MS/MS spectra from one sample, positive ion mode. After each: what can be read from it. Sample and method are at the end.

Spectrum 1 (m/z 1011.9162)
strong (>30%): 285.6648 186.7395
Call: Tentative composition C65H120NO6+. What was isolated is the M+1 isotope of that ion. tR 21.6 min. CE 30.

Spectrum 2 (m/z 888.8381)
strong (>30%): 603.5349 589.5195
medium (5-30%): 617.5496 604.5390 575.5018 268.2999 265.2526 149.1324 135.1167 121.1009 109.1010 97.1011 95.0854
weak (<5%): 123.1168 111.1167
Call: Tentative composition C57H110NO5+. tR 21.6 min. CE 30.
Assigned peaks: 95.0854 C7H11+ | 97.1011 C7H13+ | 109.1010 C8H13+ | 111.1167 C8H15+ | 121.1009 C9H13+ | 123.1168 C9H15+ | 135.1167 C10H15+ | 149.1324 C11H17+ | 265.2526 C18H33O+ | 268.2999 C18H38N+ | 575.5018 C37H67O4+ | 589.5195 C38H69O4+ | 603.5349 C39H71O4+ | 617.5496 C40H73O4+

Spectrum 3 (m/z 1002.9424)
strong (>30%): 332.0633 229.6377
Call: Tentative composition C64H124NO6+. A better scan would help confirm this. Some main peaks are unassigned, so the spectrum may be mixed. tR 21.6 min. CE 30.

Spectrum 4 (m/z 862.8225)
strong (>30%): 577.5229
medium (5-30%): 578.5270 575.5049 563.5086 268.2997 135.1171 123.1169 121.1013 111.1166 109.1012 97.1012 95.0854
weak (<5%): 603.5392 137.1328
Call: The ion is C55H108NO5+. tR 21.6 min. CE 30.

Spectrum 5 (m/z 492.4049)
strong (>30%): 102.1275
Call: Tentative composition C30H54NO4+. Estimated probability 0.72. tR 21.6 min. CE 30.
Assigned peaks: 102.1275 C6H16N+

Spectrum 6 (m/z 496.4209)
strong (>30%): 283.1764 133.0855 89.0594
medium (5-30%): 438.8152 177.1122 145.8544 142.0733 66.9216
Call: C26H58NO7+; most likely C26H54O7 as [M+NH4]+. No structure assigned. Likely class: Organooxygen compounds. Estimated probability 0.90. tR 21.6 min. CE 30.
Candidates for C26H54O7 [M+NH4]+, with the chance of each: 3,6,9,12,15,18-Hexaoxadotriacontan-1-ol, CCCCCCCCCCCCCCOCCOCCOCCOCCOCCOCCO, p=0.30 | CCCCCCCCCCCCC(C)OCCOCCOCCOCCOCCOCCO (in silico), p=0.07 | other, p=0.63

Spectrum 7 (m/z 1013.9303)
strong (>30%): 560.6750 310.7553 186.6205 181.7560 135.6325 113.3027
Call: Tentative composition C65H122NO6+. What was isolated is the M+1 isotope of that ion. tR 21.6 min. CE 30.

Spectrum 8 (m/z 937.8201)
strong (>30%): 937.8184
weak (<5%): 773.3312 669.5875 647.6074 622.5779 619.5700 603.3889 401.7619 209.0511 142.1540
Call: The ion is C59H110NaO6+. This ion alone may not settle the call. tR 21.6 min. CE 30.

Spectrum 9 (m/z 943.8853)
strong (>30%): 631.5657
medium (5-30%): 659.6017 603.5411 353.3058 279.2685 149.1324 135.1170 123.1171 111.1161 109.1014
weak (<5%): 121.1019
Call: Fragments with one fitting formula: 149.1324 C11H17+, 135.1170 C10H15+, 123.1171 C9H15+, 109.1014 C8H13+. No formula scored well. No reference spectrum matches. tR 21.6 min. CE 30.

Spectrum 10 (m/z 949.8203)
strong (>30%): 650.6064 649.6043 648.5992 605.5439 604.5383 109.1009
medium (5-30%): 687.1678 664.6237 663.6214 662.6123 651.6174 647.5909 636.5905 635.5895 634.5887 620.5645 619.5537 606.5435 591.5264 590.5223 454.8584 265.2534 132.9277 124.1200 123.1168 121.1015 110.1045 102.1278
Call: The ion is C60H110NaO6+. This ion alone may not settle the call. The spectrum may be mixed. tR 21.6 min. CE 30.

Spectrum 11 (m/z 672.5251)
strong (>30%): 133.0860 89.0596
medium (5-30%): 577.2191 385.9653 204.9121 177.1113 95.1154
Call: [M+NH4]+ of C34H70O11; a weak lead is CCCCCCCCCCCCCCOCCOCCOCCOCCOCCOCCOCCOCCOCCOCCO or something close to it. Likely class: Organooxygen compounds. Estimated probability 0.66. tR 21.6 min. CE 30.
Assigned peaks: 89.0596 C4H9O2+ | 133.0860 C6H13O3+ | 177.1113 C8H17O4+
Candidates for C34H70O11 [M+NH4]+, with the chance of each: CCCCCCCCCCCCCCOCCOCCOCCOCCOCCOCCOCCOCCOCCOCCO, p=0.66 | other, p=0.34

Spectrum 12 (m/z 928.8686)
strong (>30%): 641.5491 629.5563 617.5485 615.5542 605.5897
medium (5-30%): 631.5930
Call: Tentative composition C60H114NO5+. A better scan would help confirm this. tR 21.6 min. CE 30.

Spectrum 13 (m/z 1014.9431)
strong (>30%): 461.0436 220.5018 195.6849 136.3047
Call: Tentative composition C65H124NO6+. A better scan would help confirm this. Some main peaks are unassigned, so the spectrum may be mixed. tR 21.6 min. CE 30.

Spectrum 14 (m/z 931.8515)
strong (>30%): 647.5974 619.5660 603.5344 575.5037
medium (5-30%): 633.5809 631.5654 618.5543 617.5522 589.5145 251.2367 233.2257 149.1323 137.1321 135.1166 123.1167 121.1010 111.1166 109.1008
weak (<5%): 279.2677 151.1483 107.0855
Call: Tentative composition C59H112NO6+. The spectrum may be mixed. tR 21.6 min. CE 30.

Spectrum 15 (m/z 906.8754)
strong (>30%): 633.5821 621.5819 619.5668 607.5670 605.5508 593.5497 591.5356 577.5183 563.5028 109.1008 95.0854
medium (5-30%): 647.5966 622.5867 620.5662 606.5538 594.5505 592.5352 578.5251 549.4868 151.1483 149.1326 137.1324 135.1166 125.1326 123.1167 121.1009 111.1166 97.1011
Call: Tentative composition C58H114NO5+. The spectrum may be mixed. tR 21.6 min. CE 30.

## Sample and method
Instrument: Thermo Orbitrap ID-X Tribrid
Sample: method: positive mode lipidomics, C18; run type: pooled QC; chromatography: Reversed phase; Thermo Accucore Vanquish C18+ UHPLC (100 x 2.1mm, 1.5um); material: Worms
Dataset: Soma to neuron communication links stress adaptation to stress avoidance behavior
